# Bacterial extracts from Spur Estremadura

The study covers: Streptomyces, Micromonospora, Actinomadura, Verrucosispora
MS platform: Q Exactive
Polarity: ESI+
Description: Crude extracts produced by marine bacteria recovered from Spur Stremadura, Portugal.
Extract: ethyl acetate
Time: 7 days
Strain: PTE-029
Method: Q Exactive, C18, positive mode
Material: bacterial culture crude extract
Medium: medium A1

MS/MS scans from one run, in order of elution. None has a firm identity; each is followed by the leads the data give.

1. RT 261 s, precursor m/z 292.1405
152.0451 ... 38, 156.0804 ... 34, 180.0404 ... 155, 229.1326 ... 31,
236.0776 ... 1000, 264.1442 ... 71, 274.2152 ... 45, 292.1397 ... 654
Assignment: Precursor loses C4H8 to 236.0776.

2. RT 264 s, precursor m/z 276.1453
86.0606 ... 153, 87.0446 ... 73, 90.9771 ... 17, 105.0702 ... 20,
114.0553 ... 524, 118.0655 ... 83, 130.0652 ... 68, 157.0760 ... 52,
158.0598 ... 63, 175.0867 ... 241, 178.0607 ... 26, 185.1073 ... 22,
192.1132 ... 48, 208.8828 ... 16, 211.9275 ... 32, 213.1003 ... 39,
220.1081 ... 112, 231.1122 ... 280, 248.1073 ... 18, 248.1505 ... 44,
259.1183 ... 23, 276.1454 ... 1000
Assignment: Tentative formulas, best first: C13H18N5O2+ 0.87. Top candidate: [M+H]+ of C13H17N5O2. If C13H18N5O2+: assigned ions: 259.1183 C13H15N4O2+, 248.1505 C12H18N5O+, 220.1081 C11H14N3O2+, 192.1132 C10H14N3O+, 185.1073 C12H13N2+, 178.0607 C8H8N3O2+, 175.0867 C10H11N2O+, 158.0598 C10H8NO+, 157.0760 C10H9N2+, 130.0652 C9H8N+, 118.0655 C8H8N+, 114.0553 C5H8NO2+, 87.0446 C4H7O2+, 86.0606 C4H8NO+.

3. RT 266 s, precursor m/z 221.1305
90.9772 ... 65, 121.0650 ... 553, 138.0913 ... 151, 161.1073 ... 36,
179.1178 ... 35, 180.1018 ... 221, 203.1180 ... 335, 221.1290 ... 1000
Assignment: Low-mass fragments fit 121.0650 C8H9O+.
